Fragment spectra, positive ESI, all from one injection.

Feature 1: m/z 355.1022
105.033:76[C7H5O+] 121.062:70 123.082:92 133.032:66 137.063:79 147.026:60 147.045:228[C9H7O2+] 163.040:101 164.042:70 191.163:66 193.018:66 193.050:999[C10H9O4+] 194.053:60 215.132:57 287.102:60 321.063:85 337.082:70 353.075:60 353.117:70 353.195:95
Result: C16H19O9+; most likely C16H18O9 as [M+H]+. No structure assigned. Likely class: Coumarins and derivatives. Estimated probability 0.77. Retention time: 1.6 min.

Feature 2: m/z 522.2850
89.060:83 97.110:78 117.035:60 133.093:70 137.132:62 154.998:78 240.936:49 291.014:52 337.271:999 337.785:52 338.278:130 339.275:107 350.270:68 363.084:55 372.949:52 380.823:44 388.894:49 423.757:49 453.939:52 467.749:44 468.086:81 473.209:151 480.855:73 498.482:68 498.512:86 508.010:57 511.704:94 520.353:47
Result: Fragments with one fitting formula: 137.132 C10H17+, 89.060 C4H9O2+. Candidate ion formulas, none certain: C31H40NO6+ (score 0.26, explains 44%). Retention time: 6.6 min.

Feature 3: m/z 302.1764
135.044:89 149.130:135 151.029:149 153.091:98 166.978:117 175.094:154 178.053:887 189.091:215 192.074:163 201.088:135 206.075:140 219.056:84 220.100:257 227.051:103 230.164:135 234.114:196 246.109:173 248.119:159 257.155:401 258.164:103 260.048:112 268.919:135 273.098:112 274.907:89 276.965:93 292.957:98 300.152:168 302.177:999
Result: Best ion formula, uncertain: C18H24NO3+. A better scan would help confirm this. Retention time: 6.7 min.

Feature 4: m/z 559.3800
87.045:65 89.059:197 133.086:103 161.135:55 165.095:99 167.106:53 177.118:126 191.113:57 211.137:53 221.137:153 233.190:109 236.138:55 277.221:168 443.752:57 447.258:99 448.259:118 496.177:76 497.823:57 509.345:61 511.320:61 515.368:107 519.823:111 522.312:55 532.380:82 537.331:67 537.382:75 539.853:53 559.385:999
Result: Best ion formula, uncertain: C30H55O9+. A better scan would help confirm this. Retention time: 9.5 min.

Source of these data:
Sample origin: Citrus sinensis
Mass spectrometer: maXis 4G
Sample: material: leaf; extract: ethanol (100%)
Project: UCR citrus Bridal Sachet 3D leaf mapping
